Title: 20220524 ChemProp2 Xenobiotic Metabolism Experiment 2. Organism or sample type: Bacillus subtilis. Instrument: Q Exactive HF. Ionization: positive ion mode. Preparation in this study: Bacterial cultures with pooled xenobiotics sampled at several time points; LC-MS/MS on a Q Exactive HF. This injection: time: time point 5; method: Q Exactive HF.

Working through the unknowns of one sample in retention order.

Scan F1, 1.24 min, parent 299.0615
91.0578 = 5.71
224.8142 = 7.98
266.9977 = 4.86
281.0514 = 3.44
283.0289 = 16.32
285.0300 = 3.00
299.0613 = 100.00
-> Reads as metal adduct ion. Confidence 0.52.

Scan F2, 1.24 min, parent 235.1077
57.0705 = 5.52 C4H9+ (loss of C8H6N2O3)
60.0451 = 22.31 C2H6NO+ (loss of C10H9NO2)
87.0559 = 9.88 C3H7N2O+ (loss of C9H8O2)
91.0546 = 5.19 C7H7+ (loss of C5H8N2O3)
120.0810 = 100.00 C8H10N+ (loss of C4H5NO3)
144.0807 = 7.82 C10H10N+ (loss of C2H5NO3)
162.0912 = 18.59 C10H12NO+ (loss of C2H3NO2)
179.1065 = 4.97 C11H15O2+ (loss of CN2O)
207.1129 = 27.64 C11H15N2O2+ (loss of CO)
235.1071 = 16.44 precursor
-> Tentatively CYCLO(-PHE-SER), O=C1NC(Cc2ccccc2)C(=O)NC1CO or a related isomer (C12H14N2O3, [M+H]+). Confidence 0.62.
Candidates, with the chance of each: CYCLO(-PHE-SER), O=C1NC(Cc2ccccc2)C(=O)NC1CO as [M+H]+: 0.62; Ser-phe, NC(CO)C(=O)NC(Cc1ccccc1)C(=O)O as [M+H-H2O]+: 0.06; not listed: 0.32

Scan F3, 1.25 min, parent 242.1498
84.0449 = 38.89 C4H6NO+ (loss of C7H14N2O2)
86.0969 = 100.00 C5H12N+ (loss of C6H8N2O3)
129.0660 = 8.30 C5H9N2O2+ (loss of C6H11NO)
141.0657 = 7.10 C6H9N2O2+ (loss of C5H11NO)
197.1284 = 63.09 C10H17N2O2+ (loss of CH3NO)
225.1233 = 38.43 C11H17N2O3+ (loss of NH3)
-> Tentatively CC(C)CC1NC(=O)C(CCC(N)=O)NC1=O or a related isomer (C11H19N3O3, [M+H]+). Confidence 0.64.
Candidates for C11H19N3O3 [M+H]+, with the chance of each: CC(C)CC1NC(=O)C(CCC(N)=O)NC1=O: 0.64; 3-(5-butan-2-yl-3,6-dioxopiperazin-2-yl)propanamide, CCC(C)C1NC(=O)C(CCC(N)=O)NC1=O (in silico): 0.03; not listed: 0.33

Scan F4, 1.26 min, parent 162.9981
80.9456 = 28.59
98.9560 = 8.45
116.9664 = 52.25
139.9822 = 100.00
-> Reads as inorganic or metal-containing ion. Confidence 0.80.

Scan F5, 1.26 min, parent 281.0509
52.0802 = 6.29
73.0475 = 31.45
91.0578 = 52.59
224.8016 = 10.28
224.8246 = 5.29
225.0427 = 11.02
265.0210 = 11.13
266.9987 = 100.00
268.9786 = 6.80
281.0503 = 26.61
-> Reads as siloxane background ion. Confidence 0.95.

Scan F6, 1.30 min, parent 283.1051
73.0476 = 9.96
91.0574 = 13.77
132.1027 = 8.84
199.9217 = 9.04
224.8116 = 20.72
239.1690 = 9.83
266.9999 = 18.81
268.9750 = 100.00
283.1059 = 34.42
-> Composition C14H16N2NaO3+; not identified further. This ion alone may not settle the call. Much of the strong signal is not assigned to this ion.

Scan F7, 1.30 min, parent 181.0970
93.0700 = 5.44 C7H9+ (loss of C2H4N2O2)
115.9703 = 4.47
121.0649 = 100.00 C8H9O+ (loss of CH4N2O)
138.9860 = 6.26
153.1385 = 23.46
157.9477 = 3.23
181.0975 = 11.39 precursor
-> Tentative composition C9H13N2O2+. Possibly formed in the source. Confidence 0.82.

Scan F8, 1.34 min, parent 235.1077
60.0450 = 20.01 C2H6NO+ (loss of C10H9NO2)
87.0558 = 7.07 C3H7N2O+ (loss of C9H8O2)
91.0546 = 9.59 C7H7+ (loss of C5H8N2O3)
120.0810 = 100.00 C8H10N+ (loss of C4H5NO3)
144.0812 = 6.81 C10H10N+ (loss of C2H5NO3)
160.0760 = 7.98 C10H10NO+ (loss of C2H5NO2)
162.0909 = 24.68 C10H12NO+ (loss of C2H3NO2)
179.1059 = 10.96 C11H15O2+ (loss of CN2O)
207.1120 = 26.49
235.1093 = 16.41 precursor
-> Tentatively CYCLO(-PHE-SER), O=C1NC(Cc2ccccc2)C(=O)NC1CO or a related isomer (C12H14N2O3, [M+H]+). Confidence 0.61.
Candidates, with the chance of each: CYCLO(-PHE-SER), O=C1NC(Cc2ccccc2)C(=O)NC1CO as [M+H]+: 0.61; Ser-phe, NC(CO)C(=O)NC(Cc1ccccc1)C(=O)O as [M+H-H2O]+: 0.06; not listed: 0.33

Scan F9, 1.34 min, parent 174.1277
57.0341 = 6.90
93.0578 = 22.61 C6H7N+•
118.0655 = 8.93 C8H8N+ (loss of C4H8)
132.0808 = 24.82 C9H10N+ (loss of C3H6)
144.0799 = 4.55 C10H10N+ (loss of C2H6)
145.0888 = 8.06 C10H11N+•
146.0598 = 6.44
146.0811 = 6.47
159.1038 = 7.10 C11H13N+•
174.1277 = 100.00 precursor
-> Likely 2,2,4-Trimethyl-1,2-dihydroquinoline, CC1=CC(C)(C)Nc2ccccc21 (C12H15N, [M+H]+). Confidence 0.74.
Candidates for C12H15N [M+H]+, with the chance of each: 2,2,4-Trimethyl-1,2-dihydroquinoline, CC1=CC(C)(C)Nc2ccccc21: 0.74; not listed: 0.26

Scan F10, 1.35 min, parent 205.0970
91.0545 = 5.66 C7H7+ (loss of C4H6N2O2)
114.0423 = 6.21
120.0808 = 100.00 C8H10N+ (loss of C3H3NO2)
131.0492 = 12.72 C9H7O+ (loss of C2H6N2O)
132.0808 = 17.76 C9H10N+ (loss of C2H3NO2)
148.0751 = 5.37 C9H10NO+ (loss of C2H3NO)
160.0754 = 6.45 C10H10NO+ (loss of CH3NO)
177.1017 = 13.55 C10H13N2O+ (loss of CO)
180.0130 = 6.06
205.0978 = 20.85 precursor
-> Tentatively O=C1CNC(=O)C(Cc2ccccc2)N1 or a related isomer (C11H12N2O2, [M+H]+). Confidence 0.57.
Candidates for C11H12N2O2 [M+H]+, with the chance of each: O=C1CNC(=O)C(Cc2ccccc2)N1: 0.57; not listed: 0.43

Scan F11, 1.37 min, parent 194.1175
58.0658 = 23.01 C3H8N+ (loss of C8H8O2)
82.9335 = 7.90
118.9534 = 5.26
135.0441 = 97.90 C8H7O2+ (loss of C3H9N)
141.9699 = 23.29
142.9779 = 9.50
147.9568 = 7.14
149.0589 = 10.65 C9H9O2+ (loss of C2H7N)
170.9724 = 24.30
194.1175 = 100.00 precursor
-> Likely formula C11H15NO2 ([M+H]+, ion C11H16NO2+). This scan alone may not settle the call. Confidence 0.90.
Candidates for C11H15NO2 [M+H]+, with the chance of each: 3,4-Methylenedioxy-N-methylamphetamine (MDMA), CNC(C)Cc1ccc2c(c1)OCO2: 0.14; not listed: 0.86

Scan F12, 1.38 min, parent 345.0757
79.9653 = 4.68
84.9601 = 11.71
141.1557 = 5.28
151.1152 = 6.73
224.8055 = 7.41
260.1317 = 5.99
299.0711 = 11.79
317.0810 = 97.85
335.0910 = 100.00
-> Tentative composition C21H13O5+. Much of the strong signal is not assigned to this ion.

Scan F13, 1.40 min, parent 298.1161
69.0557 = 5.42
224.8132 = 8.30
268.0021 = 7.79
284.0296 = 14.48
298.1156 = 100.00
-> Composition C14H17N3NaO3+; not identified further. This ion alone may not settle the call.

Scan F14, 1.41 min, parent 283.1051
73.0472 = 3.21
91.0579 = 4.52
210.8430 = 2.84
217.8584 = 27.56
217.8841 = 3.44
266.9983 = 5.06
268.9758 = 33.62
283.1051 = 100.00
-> Composition C14H16N2NaO3+; not identified further. This ion alone may not settle the call.

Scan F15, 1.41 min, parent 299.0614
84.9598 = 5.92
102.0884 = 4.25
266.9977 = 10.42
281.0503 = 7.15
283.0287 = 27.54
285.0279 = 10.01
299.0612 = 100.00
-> Reads as metal adduct ion. Confidence 0.52.
